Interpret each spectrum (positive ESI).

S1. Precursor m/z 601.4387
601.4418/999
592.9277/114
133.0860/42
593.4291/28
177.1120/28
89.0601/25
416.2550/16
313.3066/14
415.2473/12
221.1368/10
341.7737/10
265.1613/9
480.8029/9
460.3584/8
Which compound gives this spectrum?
Fragments with one fitting formula: 133.0860 C6H13O3+, 89.0601 C4H9O2+. Possible markers: 133.0860 (polyethylene glycol unit), 89.0601 (polyethylene glycol unit). Elutes at 2.7 min.

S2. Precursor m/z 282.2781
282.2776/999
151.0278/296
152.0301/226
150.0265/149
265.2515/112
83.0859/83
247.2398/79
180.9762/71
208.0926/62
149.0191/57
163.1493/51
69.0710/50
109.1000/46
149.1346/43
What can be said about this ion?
Best ion formula, uncertain: C18H36NO+. Elutes at 2.7 min.

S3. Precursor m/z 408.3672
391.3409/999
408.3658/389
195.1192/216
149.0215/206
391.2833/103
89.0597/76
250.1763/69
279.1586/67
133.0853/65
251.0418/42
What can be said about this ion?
Best ion formula, uncertain: C22H50NO5+. A better scan would help confirm this. Elutes at 2.7 min.
Structure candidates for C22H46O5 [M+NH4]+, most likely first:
2-[2-[2-(2-tetradecoxyethoxy)ethoxy]ethoxy]ethanol, CCCCCCCCCCCCCCOCCOCCOCCOCCO (0.32)
other (0.68)
Assigned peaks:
391.3409 C22H47O5+ (NH3 lost)
408.3658 C22H50NO5+ precursor

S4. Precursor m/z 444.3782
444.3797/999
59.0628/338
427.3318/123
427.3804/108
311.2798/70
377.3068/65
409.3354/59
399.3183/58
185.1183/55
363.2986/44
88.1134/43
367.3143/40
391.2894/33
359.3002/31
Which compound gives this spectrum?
Precursor loses C2H7N to 399.3183. Elutes at 2.7 min.

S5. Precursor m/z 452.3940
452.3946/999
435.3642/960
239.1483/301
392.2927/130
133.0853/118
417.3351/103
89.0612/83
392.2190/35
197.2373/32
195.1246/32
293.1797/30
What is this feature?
Tentatively CCCCCCCCCCCCCCOCCOCCOCCOCCOCCO or a related isomer (C24H50O6, [M+NH4]+). A better scan would help confirm this. Elutes at 2.7 min.
Structure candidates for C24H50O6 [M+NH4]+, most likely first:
CCCCCCCCCCCCCCOCCOCCOCCOCCOCCO (0.58)
other (0.42)
Assigned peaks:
239.1483 C10H23O6+
435.3642 C24H51O6+ (NH3 lost)
452.3946 C24H54NO6+ precursor

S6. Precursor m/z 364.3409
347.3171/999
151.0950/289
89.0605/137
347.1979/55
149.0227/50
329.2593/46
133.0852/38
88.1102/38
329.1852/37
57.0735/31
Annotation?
The ion is C20H46NO4+. A better scan would help confirm this. Elutes at 2.8 min.

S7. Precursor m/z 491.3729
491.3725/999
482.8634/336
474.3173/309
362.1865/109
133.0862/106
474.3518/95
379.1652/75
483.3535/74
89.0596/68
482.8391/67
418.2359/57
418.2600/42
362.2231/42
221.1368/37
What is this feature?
Fragments with one fitting formula: 133.0862 C6H13O3+, 89.0596 C4H9O2+. Possible markers: 133.0862 (polyethylene glycol unit), 89.0596 (polyethylene glycol unit). Elutes at 2.9 min.

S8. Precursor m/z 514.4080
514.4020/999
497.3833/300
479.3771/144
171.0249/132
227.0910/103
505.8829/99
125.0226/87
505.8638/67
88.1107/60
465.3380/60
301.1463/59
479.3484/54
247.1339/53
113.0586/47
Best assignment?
Unknown. Elutes at 2.9 min.

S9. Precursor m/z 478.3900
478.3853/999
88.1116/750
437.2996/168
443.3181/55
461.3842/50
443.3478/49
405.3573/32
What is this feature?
Best ion formula, uncertain: C29H52NO4+. Elutes at 3.0 min.
Assigned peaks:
88.1116 C5H14N+
443.3478 C29H47O3+ (H2O + NH3 lost)
478.3853 C29H52NO4+ precursor

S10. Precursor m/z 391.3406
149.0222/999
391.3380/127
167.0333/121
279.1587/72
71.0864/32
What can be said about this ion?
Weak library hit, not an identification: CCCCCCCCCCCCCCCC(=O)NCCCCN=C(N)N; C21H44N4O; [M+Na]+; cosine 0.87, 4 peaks. Elutes at 3.0 min.

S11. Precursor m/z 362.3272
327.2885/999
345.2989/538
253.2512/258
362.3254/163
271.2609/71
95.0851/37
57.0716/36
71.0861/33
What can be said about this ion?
Probably MG 17:0, C20H40O4, as [M+NH4]+. Elutes at 3.1 min.
Assigned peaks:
253.2512 C17H33O+
271.2609 C17H35O2+ (C3H9NO2 lost)
327.2885 C20H39O3+ (H2O + NH3 lost)
345.2989 C20H41O4+ (NH3 lost)
362.3254 C20H44NO4+ precursor

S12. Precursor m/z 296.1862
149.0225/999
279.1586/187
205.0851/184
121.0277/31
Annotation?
Likely Dibutyl phthalate, CCCCOC(=O)c1ccccc1C(=O)OCCCC or a close isomer (C16H22O4, [M+NH4]+). Class: Benzene and substituted derivatives. Elutes at 3.1 min.
Structure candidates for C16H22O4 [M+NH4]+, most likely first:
Dibutyl phthalate, CCCCOC(=O)c1ccccc1C(=O)OCCCC (0.45)
Diisobutyl phthalate, CC(C)COC(=O)c1ccccc1C(=O)OCC(C)C (0.03)
other (0.52)
Assigned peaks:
149.0225 C8H5O3+
279.1586 C16H23O4+ (NH3 lost)

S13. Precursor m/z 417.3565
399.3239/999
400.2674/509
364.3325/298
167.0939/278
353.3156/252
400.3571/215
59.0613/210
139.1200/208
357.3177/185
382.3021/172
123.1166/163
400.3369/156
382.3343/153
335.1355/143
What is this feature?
Fragments with one fitting formula: 123.1166 C9H15+. Elutes at 3.2 min.

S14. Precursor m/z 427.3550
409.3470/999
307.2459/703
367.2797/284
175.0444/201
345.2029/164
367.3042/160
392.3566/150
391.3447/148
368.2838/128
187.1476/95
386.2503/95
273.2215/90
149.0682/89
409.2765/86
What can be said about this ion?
Best ion formula, uncertain: C29H47O2+. A better scan would help confirm this. Elutes at 3.2 min.

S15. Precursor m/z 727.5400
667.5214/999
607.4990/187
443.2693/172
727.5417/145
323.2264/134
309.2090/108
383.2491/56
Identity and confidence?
Ranked ion formulas (unconfirmed): C38H81O8P2+ (100% of fragment height). Elutes at 3.2 min.

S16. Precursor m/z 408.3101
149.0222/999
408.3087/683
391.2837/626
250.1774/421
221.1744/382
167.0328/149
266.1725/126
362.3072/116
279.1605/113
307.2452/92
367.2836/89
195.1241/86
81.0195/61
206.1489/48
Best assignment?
Likely formula C24H38O4 ([M+NH4]+, ion C24H42NO4+). Class: Benzene and substituted derivatives. Elutes at 3.2 min.
Structure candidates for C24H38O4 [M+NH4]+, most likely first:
Bis(2-ethylhexyl) terephthalate, CCCCC(CC)COC(=O)c1ccc(C(=O)OCC(CC)CCCC)cc1 (0.30)
bis(2-ethylhexyl) benzene-1,3-dicarboxylate, CCCCC(CC)COC(=O)c1cccc(C(=O)OCC(CC)CCCC)c1 (0.09)
dioctyl benzene-1,4-dicarboxylate, CCCCCCCCOC(=O)c1ccc(C(=O)OCCCCCCCC)cc1 (0.06)
bis(6-methylheptyl) benzene-1,3-dicarboxylate, CC(C)CCCCCOC(=O)c1cccc(C(=O)OCCCCCC(C)C)c1 (0.04)
dioctyl benzene-1,3-dicarboxylate, CCCCCCCCOC(=O)c1cccc(C(=O)OCCCCCCCC)c1 (0.04)
other (0.47)
Assigned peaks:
149.0222 C8H5O3+
167.0328 C8H7O4+
221.1744 C11H25O4+
266.1725 C15H24NO3+
367.2836 C22H39O4+ (C2H3N lost)
391.2837 C24H39O4+ (NH3 lost)

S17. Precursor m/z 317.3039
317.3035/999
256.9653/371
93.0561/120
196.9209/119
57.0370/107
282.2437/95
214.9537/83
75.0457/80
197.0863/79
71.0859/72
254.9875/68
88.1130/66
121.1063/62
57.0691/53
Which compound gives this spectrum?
Best ion formula, uncertain: C19H41O3+. Elutes at 3.3 min.

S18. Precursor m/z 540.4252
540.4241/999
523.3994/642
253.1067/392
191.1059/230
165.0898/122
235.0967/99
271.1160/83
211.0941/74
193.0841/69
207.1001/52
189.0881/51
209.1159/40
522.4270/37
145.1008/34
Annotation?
Best ion formula, uncertain: C31H58NO6+. Elutes at 3.3 min.
Assigned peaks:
145.1008 C11H13+
165.0898 C10H13O2+
191.1059 C12H15O2+
193.0841 C11H13O3+
207.1001 C12H15O3+
209.1159 C12H17O3+
235.0967 C13H15O4+
253.1067 C13H17O5+
271.1160 C13H19O6+
523.3994 C31H55O6+ (NH3 lost)
540.4241 C31H58NO6+ precursor

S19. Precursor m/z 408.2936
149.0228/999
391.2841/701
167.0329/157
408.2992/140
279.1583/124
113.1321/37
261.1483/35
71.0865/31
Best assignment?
Best ion formula, uncertain: C24H42NO2S+. A better scan would help confirm this. Much of the strong signal is not assigned to this ion. Elutes at 3.4 min.

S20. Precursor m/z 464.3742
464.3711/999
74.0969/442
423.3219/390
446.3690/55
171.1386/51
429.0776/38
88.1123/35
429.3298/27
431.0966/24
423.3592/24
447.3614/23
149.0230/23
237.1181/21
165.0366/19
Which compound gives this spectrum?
Best ion formula, uncertain: C28H50NO4+. A better scan would help confirm this. Elutes at 3.4 min.

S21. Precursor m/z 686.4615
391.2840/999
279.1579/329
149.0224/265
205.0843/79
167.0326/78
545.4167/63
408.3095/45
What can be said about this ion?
Best ion formula, uncertain: C40H64NO8+. Another ion of the same compound would help confirm this. Elutes at 3.4 min.
Assigned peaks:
149.0224 C8H5O3+
167.0326 C8H7O4+
205.0843 C12H13O3+
279.1579 C16H23O4+
391.2840 C24H39O4+
408.3095 C24H42NO4+
545.4167 C34H57O5+

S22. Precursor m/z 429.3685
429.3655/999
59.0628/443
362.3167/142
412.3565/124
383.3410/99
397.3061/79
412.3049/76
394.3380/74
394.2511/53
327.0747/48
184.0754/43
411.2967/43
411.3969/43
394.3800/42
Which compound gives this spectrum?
The ion is C24H49N2O4+. Another ion of the same compound would help confirm this. Elutes at 3.5 min.

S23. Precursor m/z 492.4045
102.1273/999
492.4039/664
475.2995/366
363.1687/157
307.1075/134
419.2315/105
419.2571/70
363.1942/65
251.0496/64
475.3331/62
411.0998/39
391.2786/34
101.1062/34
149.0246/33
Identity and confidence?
Best ion formula, uncertain: C28H55NNaO4+. Another ion of the same compound would help confirm this. Elutes at 3.5 min.
Assigned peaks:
102.1273 C6H16N+
492.4039 C28H55NNaO4+ precursor

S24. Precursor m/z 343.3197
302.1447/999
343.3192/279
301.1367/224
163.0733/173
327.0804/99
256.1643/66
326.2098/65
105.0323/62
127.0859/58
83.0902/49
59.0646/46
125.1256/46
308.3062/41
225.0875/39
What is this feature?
The ion is C21H43O3+. Much of the strong signal is not assigned to this ion. Elutes at 3.5 min.

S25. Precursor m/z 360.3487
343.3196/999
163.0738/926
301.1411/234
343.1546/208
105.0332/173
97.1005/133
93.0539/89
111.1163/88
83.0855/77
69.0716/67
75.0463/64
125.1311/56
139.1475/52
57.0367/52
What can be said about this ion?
Tentatively the lipid MG O-18:1 (C21H42O3, [M+NH4]+). Elutes at 3.5 min.

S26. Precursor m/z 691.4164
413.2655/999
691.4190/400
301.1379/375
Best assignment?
Best ion formula, uncertain: C40H60NaO8+. Elutes at 3.5 min.

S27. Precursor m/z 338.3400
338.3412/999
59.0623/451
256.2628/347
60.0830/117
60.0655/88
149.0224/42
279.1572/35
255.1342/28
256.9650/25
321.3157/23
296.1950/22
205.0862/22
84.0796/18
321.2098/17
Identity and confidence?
Best ion formula, uncertain: C22H44NO+. A better scan would help confirm this. Elutes at 3.6 min.

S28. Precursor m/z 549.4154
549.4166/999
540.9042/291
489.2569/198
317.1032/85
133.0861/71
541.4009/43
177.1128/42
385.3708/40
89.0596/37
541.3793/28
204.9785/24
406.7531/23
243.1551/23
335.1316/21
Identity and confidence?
Fragments with one fitting formula: 133.0861 C6H13O3+, 89.0596 C4H9O2+. Possible markers: 133.0861 (polyethylene glycol unit). Elutes at 3.7 min.

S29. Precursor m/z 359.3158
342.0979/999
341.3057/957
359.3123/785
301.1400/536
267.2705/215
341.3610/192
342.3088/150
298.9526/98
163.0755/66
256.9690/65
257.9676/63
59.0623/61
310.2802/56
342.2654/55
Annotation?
The ion is C21H43O4+. Elutes at 3.7 min.

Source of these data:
Organism: Mus musculus
Study design: Macrophages from wild type and RAGE knockout mice were left untreated or exposed to BSA control, palmitate plus oleate, or conditioned media from adipocytes treated with BSA or palmitate plus oleate. The study examines how fatty acids and genotype affect macrophage lipid levels, with 4 replicates per group.
Material: macrophages
Treatment: BSA (control)
Method: QTOF positive mode
Genotype: RAGE knockout
Project: Metabolomics Workbench ST000684 - GNPS - Effect of fatty acids on macrophage (wild type versus knockout) lipid levels
Repository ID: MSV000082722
